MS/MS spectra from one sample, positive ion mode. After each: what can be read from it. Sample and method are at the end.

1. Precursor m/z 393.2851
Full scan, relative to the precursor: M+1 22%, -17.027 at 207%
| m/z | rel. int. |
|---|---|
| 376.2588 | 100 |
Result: Tentatively CC(C)(C)C(=O)Nc1cc(NC(=O)C(C)(C)C)cc(NC(=O)C(C)(C)C)c1 (C21H33N3O3, [M+NH4]+). Class: Benzene and substituted derivatives. This scan alone may not settle the call. Eluted at 1.1 min. CE 30.
Ranked candidates for C21H33N3O3 [M+NH4]+: 55% CC(C)(C)C(=O)Nc1cc(NC(=O)C(C)(C)C)cc(NC(=O)C(C)(C)C)c1; 45% other
Peaks: m/z 376.2588 C21H34N3O3+ (NH3 lost)

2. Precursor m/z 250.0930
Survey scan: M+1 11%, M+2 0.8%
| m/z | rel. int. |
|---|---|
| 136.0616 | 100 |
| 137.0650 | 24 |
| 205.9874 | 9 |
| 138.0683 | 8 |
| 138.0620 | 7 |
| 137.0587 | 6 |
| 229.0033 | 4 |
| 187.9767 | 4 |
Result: Ion formula C10H12N5O3+; adduct and structure open. Eluted at 1.2 min. CE 30.
Ranked candidates: 30% Adenosine, Nc1ncnc2c1ncn2C1OC(CO)C(O)C1O as [M+H-H2O]+; 6% Nc1ncnc2c1ncn2C1OC(CO)C=C1O as [M+H]+; 4% Nc1ncnc2c1ncn2C1C=C(O)C(CO)O1 as [M+H]+ (in silico); 60% other
Peaks: m/z 136.0616 C5H6N5+ (C5H6O3 lost)

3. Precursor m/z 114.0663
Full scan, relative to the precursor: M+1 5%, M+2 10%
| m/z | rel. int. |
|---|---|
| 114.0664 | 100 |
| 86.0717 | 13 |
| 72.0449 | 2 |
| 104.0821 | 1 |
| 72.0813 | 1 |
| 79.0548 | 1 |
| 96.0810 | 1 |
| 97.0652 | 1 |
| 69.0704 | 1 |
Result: Tentatively Creatinine, CN1CC(=O)NC1=N or a related isomer (C4H7N3O, [M+H]+). Class: Carboxylic acids and derivatives. Eluted at 1.2 min. CE 30.
Ranked candidates: 27% Creatinine, CN1CC(=O)NC1=N as [M+H]+; 7% Creatine, CN(CC(=O)O)C(=N)N as [M+H-H2O]+; 66% other
Peaks: m/z 72.0449 C3H6NO+ (CH2N2 lost); m/z 86.0717 C3H8N3+ (CO lost); m/z 114.0664 C4H8N3O+ precursor

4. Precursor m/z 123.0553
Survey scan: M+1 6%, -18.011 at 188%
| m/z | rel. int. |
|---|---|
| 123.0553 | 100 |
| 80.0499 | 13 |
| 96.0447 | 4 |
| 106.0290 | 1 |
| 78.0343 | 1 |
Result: Likely Nicotinamide, NC(=O)c1cccnc1 or a close isomer (C6H6N2O, [M+H]+). Eluted at 1.2 min. CE 30.
Ranked candidates for C6H6N2O [M+H]+: 45% Nicotinamide, NC(=O)c1cccnc1; 55% other
Peaks: m/z 78.0343 C5H4N+ (CH3NO lost); m/z 80.0499 C5H6N+ (HNCO lost); m/z 96.0447 C5H6NO+ (HCN lost); m/z 106.0290 C6H4NO+ (NH3 lost); m/z 123.0553 C6H7N2O+ precursor

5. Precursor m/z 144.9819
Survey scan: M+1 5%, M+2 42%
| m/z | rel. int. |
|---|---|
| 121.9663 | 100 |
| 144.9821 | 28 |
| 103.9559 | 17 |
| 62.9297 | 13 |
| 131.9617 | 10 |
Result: Likely inorganic or metal-containing ion. Eluted at 1.2 min. CE 30.

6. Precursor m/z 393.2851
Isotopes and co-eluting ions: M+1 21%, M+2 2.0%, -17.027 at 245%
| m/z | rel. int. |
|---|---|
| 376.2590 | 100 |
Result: Tentatively CC(C)(C)C(=O)Nc1cc(NC(=O)C(C)(C)C)cc(NC(=O)C(C)(C)C)c1 (C21H33N3O3, [M+NH4]+). This scan alone may not settle the call. Eluted at 1.2 min. CE 30.
Ranked candidates for C21H33N3O3 [M+NH4]+: 55% CC(C)(C)C(=O)Nc1cc(NC(=O)C(C)(C)C)cc(NC(=O)C(C)(C)C)c1; 45% other
Peaks: m/z 376.2590 C21H34N3O3+ (NH3 lost)

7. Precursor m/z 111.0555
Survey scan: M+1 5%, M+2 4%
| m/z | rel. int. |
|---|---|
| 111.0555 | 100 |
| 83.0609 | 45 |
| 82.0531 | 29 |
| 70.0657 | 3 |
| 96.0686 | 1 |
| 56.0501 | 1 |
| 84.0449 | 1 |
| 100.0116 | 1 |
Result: Tentatively Imidazole-4-acetaldehyde, O=CCc1c[nH]cn1 (C5H6N2O, [M+H]+). Eluted at 1.2 min. CE 30.
Ranked candidates for C5H6N2O [M+H]+: 58% Imidazole-4-acetaldehyde, O=CCc1c[nH]cn1; 42% other
Peaks: m/z 83.0609 C4H7N2+ (CO lost); m/z 111.0555 C5H7N2O+ precursor

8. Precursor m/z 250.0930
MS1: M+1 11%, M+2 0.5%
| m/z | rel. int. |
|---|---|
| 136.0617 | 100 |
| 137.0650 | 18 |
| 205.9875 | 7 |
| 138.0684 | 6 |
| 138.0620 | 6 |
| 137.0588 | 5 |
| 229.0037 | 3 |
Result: Ion formula C10H12N5O3+; adduct and structure open. Eluted at 1.2 min. CE 30.
Ranked candidates: 30% Adenosine, Nc1ncnc2c1ncn2C1OC(CO)C(O)C1O as [M+H-H2O]+; 6% Nc1ncnc2c1ncn2C1OC(CO)C=C1O as [M+H]+; 4% Nc1ncnc2c1ncn2C1C=C(O)C(CO)O1 as [M+H]+ (in silico); 60% other
Peaks: m/z 136.0617 C5H6N5+ (C5H6O3 lost)

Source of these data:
Organism or sample type: Mus musculus
Acquired on: Thermo Q Exactive HF-X Orbitrap
This injection: method: HILIC positive mode; material: Liver; genotype: hepatic Pptc7 knockout; extract: acetonitrile/methanol/water 4/4/2; treatment: fasting 18 h
Title: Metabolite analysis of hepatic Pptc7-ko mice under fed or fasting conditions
